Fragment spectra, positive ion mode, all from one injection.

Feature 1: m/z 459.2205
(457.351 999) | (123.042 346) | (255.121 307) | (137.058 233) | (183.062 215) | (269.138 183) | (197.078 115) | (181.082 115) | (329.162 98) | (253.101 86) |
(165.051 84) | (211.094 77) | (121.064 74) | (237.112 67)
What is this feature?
Reads as magnesium adduct ion (MgC16H38N3O8Cl+). (p = 0.85). RT 8.5 min.

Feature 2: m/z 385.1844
(255.121 999) | (123.041 555) | (183.063 510) = C7H12NaO4+ | (181.085 380) = C8H14NaO3+ | (137.057 314) | (237.110 262) = C11H18NaO4+ | (121.061 227) = C6H10NaO+ | (179.067 216) = C8H12NaO3+ | (179.106 160) = C9H16NaO2+ | (197.078 144) = C8H14NaO4+ |
(195.098 140) | (239.094 138) | (256.122 129) | (138.067 121) = C8H10O2+•
What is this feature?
Ion formula probably C17H30NaO8+. (p = 0.60). RT 8.5 min.

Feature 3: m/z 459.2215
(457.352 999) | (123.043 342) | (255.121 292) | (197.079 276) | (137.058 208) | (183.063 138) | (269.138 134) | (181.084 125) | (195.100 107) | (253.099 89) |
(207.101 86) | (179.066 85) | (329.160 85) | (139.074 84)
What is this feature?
Reads as magnesium adduct ion (MgC16H38N3O8Cl+). (p = 0.85). RT 8.5 min.

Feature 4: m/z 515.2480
(123.042 999) | (181.085 605) = C8H14NaO3+ | (195.101 489) | (137.058 448) | (237.108 411) | (197.080 370) = C8H14NaO4+ | (223.094 331) = C10H16NaO4+ | (267.121 308) | (122.096 296) | (209.076 296) |
(138.064 284) | (311.146 269) = C14H24NaO6+ | (313.163 262) = C14H26NaO6+ | (183.063 246) = C7H12NaO4+
Best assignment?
Ion formula probably C23H40NaO11+. A better scan would help confirm this. (p = 0.70). RT 8.6 min.

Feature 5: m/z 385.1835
(255.120 999) = C11H20NaO5+ | (123.042 629) | (183.063 418) = C7H12NaO4+ | (256.124 338) | (121.062 328) = C6H10NaO+ | (181.084 268) = C8H14NaO3+ | (197.078 238) = C8H14NaO4+ | (137.059 217) | (179.068 183) = C8H12NaO3+ | (195.097 178) |
(253.104 155) = C11H18NaO5+ | (385.182 154) = precursor | (164.082 142) | (237.112 133) = C11H18NaO4+
What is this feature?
Ion formula probably C17H30NaO8+. (p = 0.60). RT 8.6 min.

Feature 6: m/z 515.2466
(123.043 999) | (181.083 584) = C8H14NaO3+ | (255.121 564) = C11H20NaO5+ | (237.109 510) = C11H18NaO4+ | (195.099 417) = C9H16NaO3+ | (211.095 351) | (267.122 339) | (137.057 307) | (313.164 293) | (197.078 272) = C8H14NaO4+ |
(513.267 249) | (209.079 244) | (383.205 244) = C18H32NaO7+ | (235.129 223) = C12H20NaO3+
What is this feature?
Ion formula probably C23H40NaO11+. A better scan would help confirm this. (p = 0.56). RT 8.6 min.

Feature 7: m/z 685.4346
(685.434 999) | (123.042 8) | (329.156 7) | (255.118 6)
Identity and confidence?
The ion is C42H63NaO4P+. This ion alone may not settle the call. RT 8.6 min.

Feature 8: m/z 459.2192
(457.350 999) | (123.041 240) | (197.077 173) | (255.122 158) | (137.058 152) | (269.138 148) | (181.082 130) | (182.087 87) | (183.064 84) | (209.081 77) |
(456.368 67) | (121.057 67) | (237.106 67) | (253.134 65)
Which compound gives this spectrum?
Ion formula probably C20H36NaO10+. This ion alone may not settle the call. RT 8.6 min.

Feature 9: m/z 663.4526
(495.265 999) = C30H40O4P+ | (551.328 548) = C34H48O4P+ | (607.390 355) = C38H56O4P+ | (496.270 313) | (439.204 274) = C26H32O4P+ | (552.333 250) | (608.399 149) = C38H57O4P+• | (329.162 118) | (209.077 83) | (440.207 79) |
(341.155 70) | (383.142 66) = C22H24O4P+ | (122.096 66) | (255.122 65)
What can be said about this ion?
[M+H]+ of C42H63O4P, probably Tris(2,4-di-tert-butylphenyl)phosphate, CC(C)(C)c1ccc(OP(=O)(Oc2ccc(C(C)(C)C)cc2C(C)(C)C)Oc2ccc(C(C)(C)C)cc2C(C)(C)C)c(C(C)(C)C)c1. Class: Organic phosphoric acids and derivatives. (p = 0.80). RT 8.7 min.
Structure candidates for C42H63O4P [M+H]+, most likely first: Tris(2,4-di-tert-butylphenyl)phosphate, CC(C)(C)c1ccc(OP(=O)(Oc2ccc(C(C)(C)C)cc2C(C)(C)C)Oc2ccc(C(C)(C)C)cc2C(C)(C)C)c(C(C)(C)C)c1, p=0.80 | other, p=0.20

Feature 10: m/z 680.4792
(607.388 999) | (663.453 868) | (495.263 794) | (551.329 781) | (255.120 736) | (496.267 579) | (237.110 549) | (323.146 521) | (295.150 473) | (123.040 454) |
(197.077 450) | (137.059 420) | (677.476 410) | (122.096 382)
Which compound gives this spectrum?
Ion formula probably C42H67NO4P+. RT 8.7 min.

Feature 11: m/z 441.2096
(123.041 999) | (255.121 847) = C11H20NaO5+ | (181.084 774) = C8H14NaO3+ | (237.112 697) | (209.078 570) | (183.064 484) | (251.125 450) = C12H20NaO4+ | (193.083 434) = C9H14NaO3+ | (221.115 407) = C11H18NaO3+ | (439.227 403) |
(179.067 399) = C8H12NaO3+ | (197.078 373) = C8H14NaO4+ | (177.090 365) = C9H14NaO2+ | (195.099 348) = C9H16NaO3+
Annotation?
Likely formula C20H34O9 ([M+Na]+, ion C20H34NaO9+). A better scan would help confirm this. (p = 0.77). RT 8.7 min.

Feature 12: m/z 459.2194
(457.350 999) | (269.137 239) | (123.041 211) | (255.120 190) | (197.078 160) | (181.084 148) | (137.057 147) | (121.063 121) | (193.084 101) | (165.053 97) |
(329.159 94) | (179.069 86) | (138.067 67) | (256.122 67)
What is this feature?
Reads as magnesium adduct ion (MgC16H38N3O8Cl+). (p = 0.85). RT 8.7 min.

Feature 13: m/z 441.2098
(123.042 999) | (181.083 959) = C8H14NaO3+ | (137.056 908) | (255.120 868) = C11H20NaO5+ | (209.079 746) | (439.231 650) | (195.098 609) = C9H16NaO3+ | (237.108 572) | (237.146 483) = C12H22NaO3+ | (183.063 469) = C7H12NaO4+ |
(267.120 441) = C12H20NaO5+ | (251.124 437) = C12H20NaO4+ | (197.078 428) = C8H14NaO4+ | (253.139 426)
Identity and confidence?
Likely formula C20H34O9 ([M+Na]+, ion C20H34NaO9+). A better scan would help confirm this. (p = 0.80). RT 8.8 min.

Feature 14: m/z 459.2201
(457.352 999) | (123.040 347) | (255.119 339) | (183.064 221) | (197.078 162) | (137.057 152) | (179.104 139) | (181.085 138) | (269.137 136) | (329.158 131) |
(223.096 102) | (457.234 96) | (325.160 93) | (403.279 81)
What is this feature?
Reads as magnesium adduct ion (MgC16H38N3O8Cl+). (p = 0.85). RT 8.8 min.

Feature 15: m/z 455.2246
(209.076 999) | (123.043 890) | (237.108 865) | (265.105 601) = C12H18NaO5+ | (181.084 547) = C8H14NaO3+ | (137.058 518) | (255.124 442) = C13H19O5+ | (295.152 437) = C14H24NaO5+ | (455.228 428) = precursor | (323.149 420) = C15H24NaO6+ |
(453.244 408) | (177.088 397) = C9H14NaO2+ | (121.062 391) = C6H10NaO+ | (223.097 380) = C12H15O4+
What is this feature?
Likely formula C21H36O9 ([M+Na]+, ion C21H36NaO9+). A better scan would help confirm this. (p = 0.75). RT 8.8 min.

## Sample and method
Mass spectrometer: impact HD
Preparation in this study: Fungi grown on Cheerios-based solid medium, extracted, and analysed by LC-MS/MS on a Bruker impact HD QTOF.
Run type: medium control
Medium: Cheerios-based medium
Material: fungal culture extract
Dataset: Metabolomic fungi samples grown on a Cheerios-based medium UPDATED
